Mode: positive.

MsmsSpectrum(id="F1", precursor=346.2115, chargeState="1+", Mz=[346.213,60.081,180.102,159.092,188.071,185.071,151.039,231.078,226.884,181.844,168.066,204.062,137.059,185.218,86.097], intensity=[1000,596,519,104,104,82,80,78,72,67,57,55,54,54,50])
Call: Formula candidates: C19H28N3O3+ 0.70. Top candidate: [M+H]+ of C19H27N3O3. Assuming C19H28N3O3+: main product ions: 188.071 C11H10NO2+, 185.071 C11H9N2O+, 180.102 C10H14NO2+, 168.066 C8H10NO3+, 159.092 C10H11N2+, 151.039 C8H7O3+, 137.059 C8H9O2+, 86.097 C5H12N+, 60.081 C3H10N+. RT = 168 s

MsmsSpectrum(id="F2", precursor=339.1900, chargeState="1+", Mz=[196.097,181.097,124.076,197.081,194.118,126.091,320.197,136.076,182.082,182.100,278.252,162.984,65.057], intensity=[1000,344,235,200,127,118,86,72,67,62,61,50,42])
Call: Low-mass fragments fit 136.076 C8H10NO+, 126.091 C7H12NO+, 124.076 C7H10NO+. Formula candidates: C17H27N2O5+ 0.40. RT = 168 s

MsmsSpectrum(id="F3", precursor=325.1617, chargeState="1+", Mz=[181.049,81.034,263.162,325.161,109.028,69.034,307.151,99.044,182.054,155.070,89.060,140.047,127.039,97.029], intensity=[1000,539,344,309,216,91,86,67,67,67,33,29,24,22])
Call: Tentative composition C15H26NaO6+. Another ion of the same compound would help confirm this. RT = 179 s.
Peak assignments: m/z 325.161 precursor; m/z 307.151 C15H24NaO5+ (loss of H2O); m/z 263.162 C14H24NaO3+ (loss of CH2O3); m/z 155.070 C8H11O3+; m/z 109.028 C6H5O2+; m/z 99.044 C5H7O2+; m/z 81.034 C5H5O+; m/z 69.034 C4H5O+

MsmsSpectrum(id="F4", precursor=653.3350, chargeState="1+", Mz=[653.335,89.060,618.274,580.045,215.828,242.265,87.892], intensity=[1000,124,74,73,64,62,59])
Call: Ion formula C28H54NaO15+; adduct and structure open. Another ion of the same compound would help confirm this. RT = 180 s

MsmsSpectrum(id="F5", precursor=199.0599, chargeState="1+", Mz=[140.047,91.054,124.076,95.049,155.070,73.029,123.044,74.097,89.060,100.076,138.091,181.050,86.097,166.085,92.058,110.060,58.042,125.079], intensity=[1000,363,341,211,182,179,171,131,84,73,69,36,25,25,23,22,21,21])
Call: [M+H]+ of C9H10O5; best candidate, uncertain: Syringic acid, COc1cc(C(=O)O)cc(OC)c1O. Class: Benzene and substituted derivatives. RT = 181 s.
Candidates for C9H10O5 [M+H]+, with the chance of each: Syringic acid, COc1cc(C(=O)O)cc(OC)c1O, p=0.55; 3-Hydroxy-4,5-dimethoxybenzoic acid, COc1cc(C(=O)O)cc(O)c1OC, p=0.05; other, p=0.40
Peak assignments: m/z 155.070 C8H11O3+ (loss of CO2); m/z 140.047 C7H8O3+•; m/z 123.044 C7H7O2+ (loss of C2H4O3); m/z 95.049 C6H7O+; m/z 91.054 C7H7+; m/z 73.029 C3H5O2+

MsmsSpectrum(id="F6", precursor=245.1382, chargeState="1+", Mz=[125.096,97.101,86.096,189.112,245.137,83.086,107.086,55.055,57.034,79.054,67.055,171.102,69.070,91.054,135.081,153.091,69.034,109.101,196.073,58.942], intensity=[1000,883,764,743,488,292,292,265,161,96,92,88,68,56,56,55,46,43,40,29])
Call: Losses from the precursor: C6H10O5 to 83.086. Low-mass fragments fit 171.102 C9H15O3+, 125.096 C8H13O+, 107.086 C8H11+, 97.101 C7H13+, 86.096 C5H12N+, 83.086 C6H11+, 79.054 C6H7+, 69.070 C5H9+, 67.055 C5H7+, 57.034 C3H5O+, 55.055 C4H7+. Often a marker: 86.096 (leucine or isoleucine immonium); isomers are possible. RT = 182 s

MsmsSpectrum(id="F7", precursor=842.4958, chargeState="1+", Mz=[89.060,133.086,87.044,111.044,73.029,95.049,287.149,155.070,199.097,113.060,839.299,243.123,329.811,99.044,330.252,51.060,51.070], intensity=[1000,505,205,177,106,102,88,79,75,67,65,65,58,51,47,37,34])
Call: Low-mass fragments fit 133.086 C6H13O3+, 113.060 C6H9O2+, 111.044 C6H7O2+, 99.044 C5H7O2+, 95.049 C6H7O+, 89.060 C4H9O2+, 87.044 C4H7O2+, 73.029 C3H5O2+. Often a marker: 133.086 (polyethylene glycol unit), 89.060 (polyethylene glycol unit); isomers are possible. RT = 183 s

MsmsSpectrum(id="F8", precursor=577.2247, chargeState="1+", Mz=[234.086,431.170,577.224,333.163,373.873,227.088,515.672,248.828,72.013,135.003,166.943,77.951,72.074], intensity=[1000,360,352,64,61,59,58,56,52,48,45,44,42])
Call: Tentative composition C27H38NaO12+. RT = 184 s.
Candidates for C27H38O12 [M+Na]+, with the chance of each: COc1cc(C(O)C(CO)Oc2c(CO)cc(CCCO)cc2OC)ccc1OC1OC(C)C(O)C(O)C1O, p=0.10; COc1cc(C(O)C(CO)Oc2c(OC)cc(CCCO)cc2OC)ccc1OC1OC(C)C(O)C(O)C1O, p=0.07; other, p=0.83
Peak assignments: m/z 577.224 precursor; m/z 431.170 C23H27O8+; m/z 234.086 C11H15NaO4+•; m/z 227.088 C9H16NaO5+

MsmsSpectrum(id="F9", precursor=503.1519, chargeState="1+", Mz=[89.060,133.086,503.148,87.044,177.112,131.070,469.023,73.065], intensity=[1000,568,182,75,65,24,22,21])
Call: Tentative composition C23H28NaO11+. Another ion of the same compound would help confirm this. RT = 185 s.
Peak assignments: m/z 503.148 precursor; m/z 177.112 C8H17O4+; m/z 133.086 C6H13O3+; m/z 89.060 C4H9O2+; m/z 87.044 C4H7O2+

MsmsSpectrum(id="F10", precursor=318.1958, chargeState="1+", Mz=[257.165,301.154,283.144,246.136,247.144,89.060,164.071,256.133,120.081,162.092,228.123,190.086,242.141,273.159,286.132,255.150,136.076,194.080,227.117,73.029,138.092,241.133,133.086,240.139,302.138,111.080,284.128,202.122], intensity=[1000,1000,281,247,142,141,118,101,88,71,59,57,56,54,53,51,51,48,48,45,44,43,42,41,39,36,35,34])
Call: Low-mass fragments fit 120.081 C8H10N+, 89.060 C4H9O2+. RT = 187 s

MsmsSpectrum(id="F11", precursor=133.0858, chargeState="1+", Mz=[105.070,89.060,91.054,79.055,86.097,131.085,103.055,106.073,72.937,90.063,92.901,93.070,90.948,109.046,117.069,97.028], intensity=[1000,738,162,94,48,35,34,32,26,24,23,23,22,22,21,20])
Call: Ion formula C6H13O3+; adduct and structure open. May be an in-source fragment. RT = 189 s

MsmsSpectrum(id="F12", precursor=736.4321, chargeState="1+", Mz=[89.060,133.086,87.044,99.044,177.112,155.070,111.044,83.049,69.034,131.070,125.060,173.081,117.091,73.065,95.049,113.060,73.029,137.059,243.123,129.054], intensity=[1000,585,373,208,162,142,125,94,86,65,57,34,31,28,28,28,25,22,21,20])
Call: Ion C32H66NO17+, likely [M+NH4]+ of C32H62O17; structure open. RT = 190 s.
Candidates for C32H62O17 [M+NH4]+, with the chance of each: OCCOCCOCCOCCOCCOCCOCCOC1COC2C(OCCOCCOCCOCCOCCOCCO)COC12 (in silico), p=0.12; other, p=0.88
Peak assignments: m/z 177.112 C8H17O4+; m/z 155.070 C8H11O3+; m/z 133.086 C6H13O3+; m/z 131.070 C6H11O3+; m/z 125.060 C7H9O2+; m/z 111.044 C6H7O2+; m/z 99.044 C5H7O2+; m/z 89.060 C4H9O2+; m/z 87.044 C4H7O2+; m/z 83.049 C5H7O+; m/z 69.034 C4H5O+

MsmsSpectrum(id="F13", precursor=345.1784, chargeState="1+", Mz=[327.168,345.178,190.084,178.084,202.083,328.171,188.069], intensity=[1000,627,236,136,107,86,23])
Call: Losses from the precursor: H2O to 327.168. Formula candidates: C17H26N2NaO4+ 0.17. RT = 203 s

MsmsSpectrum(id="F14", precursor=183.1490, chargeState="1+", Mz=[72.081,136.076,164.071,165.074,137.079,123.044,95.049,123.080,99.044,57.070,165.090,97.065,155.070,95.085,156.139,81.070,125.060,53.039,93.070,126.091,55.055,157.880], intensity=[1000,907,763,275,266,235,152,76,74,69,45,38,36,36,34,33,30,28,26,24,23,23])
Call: Ion formula C10H19N2O+; adduct and structure open. Some main peaks are unassigned, so the spectrum may be mixed. RT = 203 s

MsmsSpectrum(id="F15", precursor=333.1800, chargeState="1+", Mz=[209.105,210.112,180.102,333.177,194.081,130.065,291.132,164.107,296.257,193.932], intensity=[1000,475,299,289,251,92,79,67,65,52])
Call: Formula candidates: C18H25N2O4+ 0.82. Top candidate: [M+H]+ of C18H24N2O4. Assuming C18H25N2O4+: fragment formulas: 210.112 C11H16NO3+, 194.081 C10H12NO3+, 180.102 C10H14NO2+, 164.107 C10H14NO+, 130.065 C9H8N+. RT = 209 s

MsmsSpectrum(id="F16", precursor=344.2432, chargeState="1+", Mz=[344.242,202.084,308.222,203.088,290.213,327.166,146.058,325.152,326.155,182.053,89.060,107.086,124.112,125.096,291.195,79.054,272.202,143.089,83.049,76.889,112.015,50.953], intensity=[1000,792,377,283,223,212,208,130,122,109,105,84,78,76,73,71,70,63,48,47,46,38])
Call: Ion formula C18H34NO5+; adduct and structure open. This scan alone may not settle the call. RT = 210 s.
Peak assignments: m/z 344.242 precursor; m/z 308.222 C18H30NO3+ (loss of 2 H2O); m/z 291.195 C18H27O3+ (loss of 2 H2O + NH3); m/z 125.096 C8H13O+; m/z 124.112 C8H14N+; m/z 107.086 C8H11+; m/z 83.049 C5H7O+; m/z 79.054 C6H7+

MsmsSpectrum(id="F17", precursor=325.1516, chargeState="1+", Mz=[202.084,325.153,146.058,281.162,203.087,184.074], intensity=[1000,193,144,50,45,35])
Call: Ion C17H22N2NaO3+, likely [M+Na]+ of C17H22N2O3; structure open. RT = 211 s.
Peak assignments: m/z 325.153 precursor; m/z 281.162 C16H22N2NaO+ (loss of CO2); m/z 202.084 C10H13NNaO2+; m/z 146.058 C7H9NNaO+

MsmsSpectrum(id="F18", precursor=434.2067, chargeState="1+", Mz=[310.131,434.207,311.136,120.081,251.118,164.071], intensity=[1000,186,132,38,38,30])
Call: Tentative composition C25H28N3O4+. Another ion of the same compound would help confirm this. RT = 214 s.
Peak assignments: m/z 434.207 precursor; m/z 310.131 C18H18N2O3+•

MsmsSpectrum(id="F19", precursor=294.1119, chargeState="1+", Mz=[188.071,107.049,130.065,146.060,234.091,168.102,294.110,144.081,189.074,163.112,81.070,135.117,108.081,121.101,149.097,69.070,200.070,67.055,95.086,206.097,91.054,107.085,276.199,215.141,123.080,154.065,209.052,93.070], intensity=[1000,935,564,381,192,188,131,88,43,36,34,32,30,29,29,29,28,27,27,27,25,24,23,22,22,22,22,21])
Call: Ion C18H16NO3+, likely [M+H]+ of C18H15NO3; structure open. RT = 214 s.
Peak assignments: m/z 294.110 precursor; m/z 234.091 C16H12NO+ (loss of C2H4O2); m/z 188.071 C11H10NO2+; m/z 146.060 C9H8NO+; m/z 144.081 C10H10N+; m/z 130.065 C9H8N+; m/z 107.049 C7H7O+

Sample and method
Organism: Homo sapiens
Acquired on: Q Exactive
Sample metadata: material: stool; treatment: sleep restriction/sleep loss; method: C18 reverse phase, positive mode, Q Exactive; extract: ethanol-water (9:1); time: visit 1
Dataset: ONR Primary - Stool
Repository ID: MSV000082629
